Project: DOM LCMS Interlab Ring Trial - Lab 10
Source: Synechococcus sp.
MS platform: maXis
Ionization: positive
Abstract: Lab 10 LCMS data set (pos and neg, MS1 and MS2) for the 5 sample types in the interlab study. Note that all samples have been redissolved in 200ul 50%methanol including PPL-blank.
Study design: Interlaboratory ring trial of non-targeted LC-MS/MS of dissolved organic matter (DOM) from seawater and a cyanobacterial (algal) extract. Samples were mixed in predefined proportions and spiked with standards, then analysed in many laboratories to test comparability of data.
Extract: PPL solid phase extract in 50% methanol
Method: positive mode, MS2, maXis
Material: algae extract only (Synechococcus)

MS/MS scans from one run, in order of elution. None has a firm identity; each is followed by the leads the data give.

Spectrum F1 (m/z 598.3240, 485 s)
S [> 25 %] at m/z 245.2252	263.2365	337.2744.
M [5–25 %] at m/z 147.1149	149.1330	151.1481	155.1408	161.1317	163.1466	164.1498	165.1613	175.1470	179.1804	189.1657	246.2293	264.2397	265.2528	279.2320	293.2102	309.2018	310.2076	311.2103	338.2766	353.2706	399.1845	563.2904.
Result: Small ions: 161.1317 C12H17+, 151.1481 C11H19+. No formula scored well. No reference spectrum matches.

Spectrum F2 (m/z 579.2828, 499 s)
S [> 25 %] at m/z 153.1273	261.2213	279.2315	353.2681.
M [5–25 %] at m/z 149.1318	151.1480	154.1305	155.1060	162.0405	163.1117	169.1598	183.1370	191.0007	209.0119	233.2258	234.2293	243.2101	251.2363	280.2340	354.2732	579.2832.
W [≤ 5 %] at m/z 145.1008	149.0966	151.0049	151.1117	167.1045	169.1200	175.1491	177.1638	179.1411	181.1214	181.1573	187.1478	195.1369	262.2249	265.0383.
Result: Small ions: 163.1117 C11H15O+, 162.0405 C6H4N5O+, 153.1273 C10H17O+, 151.1480 C11H19+, 149.1318 C11H17+. No formula scored well. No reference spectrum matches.

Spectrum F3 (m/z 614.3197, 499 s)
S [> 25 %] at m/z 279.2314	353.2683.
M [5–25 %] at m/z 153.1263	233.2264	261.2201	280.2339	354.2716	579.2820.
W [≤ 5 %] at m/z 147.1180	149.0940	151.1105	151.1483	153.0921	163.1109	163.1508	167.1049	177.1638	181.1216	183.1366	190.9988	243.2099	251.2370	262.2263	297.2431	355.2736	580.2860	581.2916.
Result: Best ion formula, uncertain: C27H52NO12S+.
Peak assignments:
  153.1263: C10H17O+
  233.2264: C17H29+
  243.2099: C18H27+
  261.2201: C18H29O+
  279.2314: C18H31O2+
  353.2683: C21H37O4+
  579.2820: C27H47O11S+

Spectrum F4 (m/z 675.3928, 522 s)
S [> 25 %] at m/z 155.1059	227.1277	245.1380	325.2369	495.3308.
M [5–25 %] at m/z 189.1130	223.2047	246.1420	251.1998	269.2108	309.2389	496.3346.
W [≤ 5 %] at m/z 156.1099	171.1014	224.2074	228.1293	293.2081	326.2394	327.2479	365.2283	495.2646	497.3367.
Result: Best ion formula, uncertain: C34H59O13+. Another ion of the same compound would help confirm this.
Peak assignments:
  155.1059: C9H15O2+
  223.2047: C15H27O+
  227.1277: C12H19O4+
  245.1380: C12H21O5+
  251.1998: C16H27O2+
  269.2108: C16H29O3+
  325.2369: C19H33O4+
  495.3308: C28H47O7+

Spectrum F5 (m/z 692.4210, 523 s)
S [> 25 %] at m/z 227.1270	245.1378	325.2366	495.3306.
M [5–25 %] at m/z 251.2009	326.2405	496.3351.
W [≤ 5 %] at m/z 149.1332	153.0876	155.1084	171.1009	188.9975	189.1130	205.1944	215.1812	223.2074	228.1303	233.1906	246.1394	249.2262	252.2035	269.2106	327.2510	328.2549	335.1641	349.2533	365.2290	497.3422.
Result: Ion C34H62NO13+, likely [M+NH4]+ of C34H58O13; structure open.
Peak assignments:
  227.1270: C12H19O4+
  245.1378: C12H21O5+
  251.2009: C16H27O2+
  325.2366: C19H33O4+
  495.3306: C28H47O7+

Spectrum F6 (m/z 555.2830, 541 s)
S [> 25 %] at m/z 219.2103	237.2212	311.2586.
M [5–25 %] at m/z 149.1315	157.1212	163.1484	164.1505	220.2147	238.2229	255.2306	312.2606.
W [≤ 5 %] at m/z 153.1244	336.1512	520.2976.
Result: Tentatively the lipid SQMG 16:1 (C25H46O11S, [M+H]+).
Peak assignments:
  149.1315: C11H17+
  157.1212: C9H17O2+
  163.1484: C12H19+
  219.2103: C16H27+
  237.2212: C16H29O+
  255.2306: C16H31O2+
  311.2586: C19H35O3+

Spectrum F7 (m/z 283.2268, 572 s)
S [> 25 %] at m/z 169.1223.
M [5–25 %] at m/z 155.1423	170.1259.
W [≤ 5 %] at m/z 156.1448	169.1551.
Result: Best ion formula, uncertain: C17H31O3+.
Peak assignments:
  155.1423: C10H19O+
  169.1223: C10H17O2+

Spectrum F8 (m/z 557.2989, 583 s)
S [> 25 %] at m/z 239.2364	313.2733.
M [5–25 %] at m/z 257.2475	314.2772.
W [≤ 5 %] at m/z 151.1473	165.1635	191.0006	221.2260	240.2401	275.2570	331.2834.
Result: Tentatively the lipid SQMG 16:0 (C25H48O11S, [M+H]+).
Peak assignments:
  239.2364: C16H31O+
  257.2475: C16H33O2+
  313.2733: C19H37O3+
